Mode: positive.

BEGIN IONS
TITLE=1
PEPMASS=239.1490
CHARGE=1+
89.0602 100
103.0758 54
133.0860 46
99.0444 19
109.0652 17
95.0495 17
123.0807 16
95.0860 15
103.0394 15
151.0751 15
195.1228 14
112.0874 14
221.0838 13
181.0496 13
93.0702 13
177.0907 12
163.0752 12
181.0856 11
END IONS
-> Tentative composition C10H23O6+. Confidence 0.58. RT 1.5 min.
Structure candidates for C10H22O6 [M+H]+, most likely first: pentaethylene glycol, OCCOCCOCCOCCOCCO, p=0.35 | none of these, p=0.65
Fragment ions: 195.1228 C8H19O5+ (loss of C2H4O) | 151.0751 C9H11O2+ (loss of CH12O4) | 123.0807 C8H11O+ | 109.0652 C7H9O+ | 103.0758 C5H11O2+ | 103.0394 C4H7O3+ | 99.0444 C5H7O2+ | 95.0860 C7H11+ | 95.0495 C6H7O+ | 93.0702 C7H9+ | 89.0602 C4H9O2+

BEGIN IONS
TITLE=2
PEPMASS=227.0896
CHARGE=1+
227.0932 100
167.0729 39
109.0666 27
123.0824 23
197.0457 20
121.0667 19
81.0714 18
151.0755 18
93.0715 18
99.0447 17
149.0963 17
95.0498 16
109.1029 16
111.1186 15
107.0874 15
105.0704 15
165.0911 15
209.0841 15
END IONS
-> Small ions: 99.0447 C5H7O2+. RT 1.5 min.

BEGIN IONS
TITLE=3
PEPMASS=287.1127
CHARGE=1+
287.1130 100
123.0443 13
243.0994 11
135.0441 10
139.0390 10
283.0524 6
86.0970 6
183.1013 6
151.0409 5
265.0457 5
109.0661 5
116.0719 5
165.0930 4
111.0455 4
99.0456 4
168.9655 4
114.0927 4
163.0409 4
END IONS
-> Small ions: 123.0443 C7H7O2+, 86.0970 C5H12N+. Commonly read as 86.0970 (leucine or isoleucine immonium), though other structures fit. RT 1.5 min.

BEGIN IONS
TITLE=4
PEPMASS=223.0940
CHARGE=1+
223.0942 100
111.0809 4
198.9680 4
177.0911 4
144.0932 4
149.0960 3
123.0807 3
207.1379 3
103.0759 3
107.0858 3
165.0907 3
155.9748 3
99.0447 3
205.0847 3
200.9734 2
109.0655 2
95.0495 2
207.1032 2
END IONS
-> Tentative composition C10H16NaO4+. RT 1.5 min.

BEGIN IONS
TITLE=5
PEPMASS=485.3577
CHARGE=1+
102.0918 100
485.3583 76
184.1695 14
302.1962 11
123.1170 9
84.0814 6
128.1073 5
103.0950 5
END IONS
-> [M+H]+ of C26H48N2O6, probably CC1(C)CC(OC(=O)CCC(=O)OC2CC(C)(C)N(CCO)C(C)(C)C2)CC(C)(C)N1CCO. Class: Piperidines. Confidence 0.72. RT 1.5 min.
Structure candidates for C26H48N2O6 [M+H]+, most likely first: CC1(C)CC(OC(=O)CCC(=O)OC2CC(C)(C)N(CCO)C(C)(C)C2)CC(C)(C)N1CCO, p=0.72 | CCON1C(C)(C)CC(OC(=O)CCC(=O)OC2CC(C)(C)N(OCC)C(C)(C)C2)CC1(C)C, p=0.04 | none of these, p=0.24
Fragment ions: 485.3583 precursor | 302.1962 C15H28NO5+ (piece *OC(=O)CCC(=O)OC1CC(C)(C)N(CCO)C(C)(C)C1) | 184.1695 C11H22NO+ (piece *C1CC(C)(C)N(CCO)C(C)(C)C1) | 128.1073 C7H14NO+ | 123.1170 C9H15+ | 102.0918 C5H12NO+ | 84.0814 C5H10N+ tetrahydropyridinium (piperidine type)

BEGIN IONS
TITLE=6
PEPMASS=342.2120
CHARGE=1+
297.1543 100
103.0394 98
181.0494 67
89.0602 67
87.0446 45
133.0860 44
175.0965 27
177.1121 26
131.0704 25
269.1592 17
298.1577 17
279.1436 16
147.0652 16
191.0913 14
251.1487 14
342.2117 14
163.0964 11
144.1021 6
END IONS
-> Ion C14H32NO8+, likely [M+NH4]+ of C14H28O8; structure open. Confidence 0.85. RT 1.5 min.
Structure candidates for C14H28O8 [M+NH4]+, most likely first: CCOC(=O)COCCOCCOCCOCCOCCO, p=0.12 | none of these, p=0.88
Fragment ions: 342.2117 precursor | 297.1543 C12H25O8+ (loss of C2H7N) | 279.1436 C12H23O7+ (loss of C2H9NO) | 269.1592 C11H25O7+ (loss of C3H7NO) | 251.1487 C11H23O6+ (loss of C3H9NO2) | 181.0494 C9H9O4+ | 175.0965 C8H15O4+ | 163.0964 C7H15O4+ | 147.0652 C6H11O4+ | 131.0704 C6H11O3+ | 103.0394 C4H7O3+ | 89.0602 C4H9O2+ | 87.0446 C4H7O2+

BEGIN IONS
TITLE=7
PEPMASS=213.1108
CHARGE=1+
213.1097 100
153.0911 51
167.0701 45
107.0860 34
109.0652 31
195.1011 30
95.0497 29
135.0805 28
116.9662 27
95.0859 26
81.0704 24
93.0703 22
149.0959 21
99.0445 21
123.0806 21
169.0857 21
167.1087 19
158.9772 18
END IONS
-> Mass differences fit H2O to 195.1011, C2H6O to 167.0701, C2H4O2 to 153.0911, CH2O2 + H2O to 149.0959. Small ions: 109.0652 C7H9O+, 107.0860 C8H11+, 99.0445 C5H7O2+, 95.0859 C7H11+, 95.0497 C6H7O+, 93.0703 C7H9+, 81.0704 C6H9+. RT 1.6 min.

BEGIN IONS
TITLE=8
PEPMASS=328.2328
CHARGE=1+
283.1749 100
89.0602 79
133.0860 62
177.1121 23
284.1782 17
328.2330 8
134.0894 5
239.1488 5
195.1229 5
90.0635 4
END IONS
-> [M+NH4]+ of C14H30O7; best candidate, uncertain: CCOCCOCCOCCOCCOCCOCCO. Class: Organooxygen compounds. Confidence 0.62. RT 1.6 min.
Structure candidates for C14H30O7 [M+NH4]+, most likely first: CCOCCOCCOCCOCCOCCOCCO, p=0.62 | none of these, p=0.38
Fragment ions: 328.2330 precursor | 283.1749 C12H27O7+ (loss of C2H7N) | 239.1488 C10H23O6+ (loss of C4H11NO) | 195.1229 C8H19O5+ | 89.0602 C4H9O2+

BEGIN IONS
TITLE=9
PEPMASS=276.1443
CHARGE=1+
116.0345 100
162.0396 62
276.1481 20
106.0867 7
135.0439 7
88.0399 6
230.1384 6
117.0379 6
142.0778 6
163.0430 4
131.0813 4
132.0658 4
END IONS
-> Tentative composition C12H22NO6+. Confidence 0.69. RT 1.6 min.
Fragment ions: 230.1384 C11H20NO4+ (loss of CH2O2) | 162.0396 C5H8NO5+ | 135.0439 C8H7O2+ | 116.0345 C4H6NO3+ | 106.0867 C4H12NO2+ | 88.0399 C3H6NO2+

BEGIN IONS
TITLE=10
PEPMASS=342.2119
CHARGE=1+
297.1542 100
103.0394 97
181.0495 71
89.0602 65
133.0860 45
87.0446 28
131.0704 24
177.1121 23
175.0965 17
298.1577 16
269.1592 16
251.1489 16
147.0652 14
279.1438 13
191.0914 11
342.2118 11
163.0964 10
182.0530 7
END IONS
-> Ion C14H32NO8+, likely [M+NH4]+ of C14H28O8; structure open. Confidence 0.85. RT 1.6 min.
Structure candidates for C14H28O8 [M+NH4]+, most likely first: CCOC(=O)COCCOCCOCCOCCOCCO, p=0.12 | none of these, p=0.88
Fragment ions: 342.2118 precursor | 297.1542 C12H25O8+ (loss of C2H7N) | 279.1438 C12H23O7+ (loss of C2H9NO) | 269.1592 C11H25O7+ (loss of C3H7NO) | 251.1489 C11H23O6+ (loss of C3H9NO2) | 181.0495 C9H9O4+ | 175.0965 C8H15O4+ | 163.0964 C7H15O4+ | 147.0652 C6H11O4+ | 131.0704 C6H11O3+ | 103.0394 C4H7O3+ | 89.0602 C4H9O2+ | 87.0446 C4H7O2+

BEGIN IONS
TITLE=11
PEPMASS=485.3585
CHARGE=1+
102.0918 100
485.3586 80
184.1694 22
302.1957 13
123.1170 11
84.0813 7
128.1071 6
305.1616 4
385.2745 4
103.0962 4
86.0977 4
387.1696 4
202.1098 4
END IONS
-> [M+H]+ of C26H48N2O6, probably CC1(C)CC(OC(=O)CCC(=O)OC2CC(C)(C)N(CCO)C(C)(C)C2)CC(C)(C)N1CCO. Confidence 0.71. RT 1.6 min.
Structure candidates for C26H48N2O6 [M+H]+, most likely first: CC1(C)CC(OC(=O)CCC(=O)OC2CC(C)(C)N(CCO)C(C)(C)C2)CC(C)(C)N1CCO, p=0.71 | CCON1C(C)(C)CC(OC(=O)CCC(=O)OC2CC(C)(C)N(OCC)C(C)(C)C2)CC1(C)C, p=0.04 | none of these, p=0.25
Fragment ions: 485.3586 precursor | 385.2745 C25H37O3+ | 302.1957 C15H28NO5+ (piece *OC(=O)CCC(=O)OC1CC(C)(C)N(CCO)C(C)(C)C1) | 184.1694 C11H22NO+ (piece *C1CC(C)(C)N(CCO)C(C)(C)C1) | 128.1071 C7H14NO+ | 123.1170 C9H15+ | 102.0918 C5H12NO+ | 84.0813 C5H10N+ tetrahydropyridinium (piperidine type)

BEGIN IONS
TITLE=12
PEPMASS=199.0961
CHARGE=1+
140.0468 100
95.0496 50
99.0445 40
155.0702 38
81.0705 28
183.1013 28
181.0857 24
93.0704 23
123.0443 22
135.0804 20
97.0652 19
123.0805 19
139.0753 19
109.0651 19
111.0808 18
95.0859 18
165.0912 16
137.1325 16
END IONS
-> Ion C10H15O4+, likely [M+H]+ of C10H14O4; structure open. This scan alone may not settle the call. Confidence 0.86. RT 1.7 min.
Fragment ions: 181.0857 C10H13O3+ (loss of H2O) | 155.0702 C8H11O3+ (loss of C2H4O) | 140.0468 C7H8O3+• | 139.0753 C8H11O2+ (loss of C2H4O2) | 135.0804 C9H11O+ (loss of CH2O2 + H2O) | 123.0805 C8H11O+ (loss of C2H4O3) | 123.0443 C7H7O2+ (loss of C3H8O2) | 111.0808 C7H11O+ (loss of C3H4O3) | 109.0651 C7H9O+ (loss of C3H6O3) | 99.0445 C5H7O2+ | 97.0652 C6H9O+ | 95.0859 C7H11+ | 95.0496 C6H7O+ | 93.0704 C7H9+ | 81.0705 C6H9+

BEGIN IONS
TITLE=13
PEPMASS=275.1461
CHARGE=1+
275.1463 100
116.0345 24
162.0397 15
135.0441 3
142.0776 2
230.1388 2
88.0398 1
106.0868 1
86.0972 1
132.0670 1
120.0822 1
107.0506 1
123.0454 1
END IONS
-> Composition C11H24NaO6+; not identified further. This ion alone may not settle the call. RT 1.7 min.

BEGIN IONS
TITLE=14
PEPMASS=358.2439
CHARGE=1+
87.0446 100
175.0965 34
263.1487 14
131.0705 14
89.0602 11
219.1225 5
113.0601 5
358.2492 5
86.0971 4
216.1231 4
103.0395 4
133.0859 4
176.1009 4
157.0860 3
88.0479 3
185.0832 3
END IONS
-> Small ions: 89.0602 C4H9O2+, 87.0446 C4H7O2+. RT 1.7 min.

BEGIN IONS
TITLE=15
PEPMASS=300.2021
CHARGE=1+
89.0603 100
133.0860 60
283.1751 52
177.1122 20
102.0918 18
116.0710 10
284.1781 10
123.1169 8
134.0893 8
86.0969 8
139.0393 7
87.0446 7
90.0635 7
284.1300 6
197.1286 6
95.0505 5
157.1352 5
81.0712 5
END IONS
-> [M+NH4]+ of C12H26O7, probably Hexaethylene glycol, OCCOCCOCCOCCOCCOCCO. Confidence 0.88. RT 1.7 min.
Structure candidates for C12H26O7 [M+NH4]+, most likely first: Hexaethylene glycol, OCCOCCOCCOCCOCCOCCO, p=0.88 | none of these, p=0.12
Fragment ions: 283.1751 C12H27O7+ (loss of NH3) | 139.0393 C7H7O3+ | 123.1169 C9H15+ | 89.0603 C4H9O2+ (piece *CCOCCO) | 87.0446 C4H7O2+

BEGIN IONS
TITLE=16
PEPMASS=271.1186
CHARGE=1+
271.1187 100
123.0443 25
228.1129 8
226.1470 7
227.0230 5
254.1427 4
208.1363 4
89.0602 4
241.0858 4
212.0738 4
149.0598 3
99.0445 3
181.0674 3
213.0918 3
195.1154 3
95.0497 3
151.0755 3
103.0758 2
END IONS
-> Mass differences fit HNCO to 228.1129. Tentative formulas, best first: C14H15N4O2+ (61% of fragment height). Top candidate: [M+H]+ of C14H14N4O2. If C14H15N4O2+: main product ions: 228.1129 C13H14N3O+, 151.0755 C9H11O2+, 149.0598 C9H9O2+, 123.0443 C7H7O2+, 99.0445 C5H7O2+, 95.0497 C6H7O+. RT 1.7 min.

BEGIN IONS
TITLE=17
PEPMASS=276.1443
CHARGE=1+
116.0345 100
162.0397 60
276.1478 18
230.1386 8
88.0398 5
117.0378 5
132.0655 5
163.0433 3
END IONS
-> Tentative composition C12H22NO6+. Confidence 0.69. RT 1.8 min.
Fragment ions: 276.1478 precursor | 230.1386 C11H20NO4+ (loss of CH2O2) | 162.0397 C5H8NO5+ | 132.0655 C5H10NO3+ | 116.0345 C4H6NO3+ | 88.0398 C3H6NO2+

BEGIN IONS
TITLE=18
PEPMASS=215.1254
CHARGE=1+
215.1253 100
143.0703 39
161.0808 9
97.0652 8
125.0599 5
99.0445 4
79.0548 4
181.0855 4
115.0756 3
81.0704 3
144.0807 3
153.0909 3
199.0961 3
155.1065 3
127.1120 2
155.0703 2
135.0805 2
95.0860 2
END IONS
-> Tentative formulas, best first: C9H20NaO4+ (80% of fragment height). RT 1.8 min.

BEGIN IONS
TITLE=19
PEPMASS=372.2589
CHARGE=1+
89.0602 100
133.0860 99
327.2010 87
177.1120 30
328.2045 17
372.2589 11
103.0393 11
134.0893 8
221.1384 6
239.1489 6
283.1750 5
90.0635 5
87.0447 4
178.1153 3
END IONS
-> Ion C16H38NO8+, likely [M+NH4]+ of C16H34O8; structure open. Class: Organooxygen compounds. Confidence 0.87. RT 1.9 min.
Structure candidates for C16H34O8 [M+NH4]+, most likely first: CCOCCOCCOCCOCCOCCOCCOCCO, p=0.30 | CCC(O)COCCOCCOCCOCCOCCOCCO, p=0.05 | none of these, p=0.65
Fragment ions: 372.2589 precursor | 327.2010 C14H31O8+ (loss of C2H7N) | 283.1750 C12H27O7+ (loss of C4H11NO) | 239.1489 C10H23O6+ | 103.0393 C4H7O3+ | 89.0602 C4H9O2+ | 87.0447 C4H7O2+

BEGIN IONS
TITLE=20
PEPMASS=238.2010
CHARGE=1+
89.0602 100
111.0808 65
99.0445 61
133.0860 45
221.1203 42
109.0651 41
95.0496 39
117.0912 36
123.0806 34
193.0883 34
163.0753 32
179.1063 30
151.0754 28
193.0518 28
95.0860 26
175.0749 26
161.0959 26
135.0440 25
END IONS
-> Tentative composition C11H28NO4+. This scan alone may not settle the call. Some main peaks are unassigned, so the spectrum may be mixed. RT 1.9 min.

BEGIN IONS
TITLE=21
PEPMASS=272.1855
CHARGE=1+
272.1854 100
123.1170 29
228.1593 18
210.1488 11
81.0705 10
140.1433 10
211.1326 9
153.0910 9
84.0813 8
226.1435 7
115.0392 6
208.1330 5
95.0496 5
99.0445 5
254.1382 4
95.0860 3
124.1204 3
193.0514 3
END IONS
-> Tentative composition C14H26NO4+. This scan alone may not settle the call. Confidence 0.79. RT 2.0 min.
Fragment ions: 272.1854 precursor | 228.1593 C12H22NO3+ (loss of C2H4O) | 226.1435 C12H20NO3+ (loss of C2H6O) | 211.1326 C12H19O3+ (loss of C2H7NO) | 210.1488 C12H20NO2+ (loss of C2H6O2) | 208.1330 C12H18NO2+ (loss of C2H8O2) | 153.0910 C9H13O2+ | 140.1433 C9H18N+ | 123.1170 C9H15+ | 115.0392 C5H7O3+ | 99.0445 C5H7O2+ | 95.0860 C7H11+ | 95.0496 C6H7O+ | 84.0813 C5H10N+ | 81.0705 C6H9+

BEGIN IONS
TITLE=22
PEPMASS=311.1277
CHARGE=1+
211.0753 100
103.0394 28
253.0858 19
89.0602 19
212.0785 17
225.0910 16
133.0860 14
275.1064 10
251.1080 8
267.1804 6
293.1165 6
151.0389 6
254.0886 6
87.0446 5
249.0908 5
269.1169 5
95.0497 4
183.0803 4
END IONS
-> Tentative composition C19H19O4+. This spectrum alone may not be enough to confirm it. Confidence 0.64. RT 2.0 min.
Fragment ions: 293.1165 C19H17O3+ (loss of H2O) | 275.1064 C19H15O2+ (loss of 2 H2O) | 269.1169 C17H17O3+ (loss of C2H2O) | 253.0858 C16H13O3+ (loss of C3H6O) | 251.1080 C17H15O2+ (loss of C2H4O2) | 249.0908 C17H13O2+ (loss of C2H6O2) | 225.0910 C15H13O2+ (loss of C4H6O2) | 211.0753 C14H11O2+ | 151.0389 C8H7O3+ | 103.0394 C4H7O3+ | 87.0446 C4H7O2+

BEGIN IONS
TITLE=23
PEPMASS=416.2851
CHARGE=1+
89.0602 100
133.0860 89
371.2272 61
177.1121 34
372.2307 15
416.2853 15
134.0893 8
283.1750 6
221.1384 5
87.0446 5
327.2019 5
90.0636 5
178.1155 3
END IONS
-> Ion C18H42NO9+, likely [M+NH4]+ of C18H38O9; structure open. Confidence 0.84. RT 2.0 min.
Structure candidates for C18H38O9 [M+NH4]+, most likely first: 3,6,9,12,15,18,21,24-octaoxahexacosan-1-ol, CCOCCOCCOCCOCCOCCOCCOCCOCCO, p=0.41 | none of these, p=0.59
Fragment ions: 416.2853 precursor | 371.2272 C16H35O9+ (loss of C2H7N) | 327.2019 C14H31O8+ (loss of C4H11NO) | 283.1750 C12H27O7+ | 221.1384 C10H21O5+ | 89.0602 C4H9O2+ | 87.0446 C4H7O2+

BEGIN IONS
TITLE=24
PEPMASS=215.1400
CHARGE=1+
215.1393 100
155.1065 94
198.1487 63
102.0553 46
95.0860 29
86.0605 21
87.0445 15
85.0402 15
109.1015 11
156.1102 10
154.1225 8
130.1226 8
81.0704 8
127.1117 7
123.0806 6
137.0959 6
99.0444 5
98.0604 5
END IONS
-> [M+H]+ of C10H18N2O3; a weak lead is Dethiobiotin, CC1NC(=O)NC1CCCCCC(=O)O or something close to it. Confidence 0.53. RT 2.0 min.
Structure candidates for C10H18N2O3 [M+H]+, most likely first: Dethiobiotin, CC1NC(=O)NC1CCCCCC(=O)O, p=0.30 | none of these, p=0.70
Fragment ions: 215.1393 precursor | 155.1065 C9H15O2+ (loss of CH4N2O) | 154.1225 C9H16NO+ (loss of CH3NO2) | 137.0959 C9H13O+ (loss of CH6N2O2) | 130.1226 C7H16NO+ (loss of C3H3NO2) | 127.1117 C8H15O+ (loss of C2H4N2O2) | 123.0806 C8H11O+ (loss of C2H8N2O2) | 109.1015 C8H13+ | 102.0553 C4H8NO2+ | 99.0444 C5H7O2+ | 98.0604 C5H8NO+ | 95.0860 C7H11+ | 87.0445 C4H7O2+ | 86.0605 C4H8NO+ | 85.0402 C3H5N2O+ | 81.0704 C6H9+

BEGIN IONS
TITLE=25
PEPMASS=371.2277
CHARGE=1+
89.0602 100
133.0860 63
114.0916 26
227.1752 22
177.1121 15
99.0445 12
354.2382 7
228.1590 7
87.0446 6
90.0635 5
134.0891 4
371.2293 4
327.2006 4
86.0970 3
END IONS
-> [M+H]+ of C16H34O9, probably Octaethylene glycol, OCCOCCOCCOCCOCCOCCOCCOCCO. Class: Organooxygen compounds. Confidence 0.88. RT 2.1 min.
Structure candidates for C16H34O9 [M+H]+, most likely first: Octaethylene glycol, OCCOCCOCCOCCOCCOCCOCCOCCO, p=0.88 | none of these, p=0.12
Fragment ions: 371.2293 precursor | 99.0445 C5H7O2+ | 89.0602 C4H9O2+ (piece *CCOCCO) | 87.0446 C4H7O2+

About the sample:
Source given for the study: environmental samples
Mass spectrometer: Q Exactive
Study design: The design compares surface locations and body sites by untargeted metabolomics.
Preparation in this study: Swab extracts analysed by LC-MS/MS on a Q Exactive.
Sample metadata: material: car surface swab
Title: MS Human habitat Group 3
Accession: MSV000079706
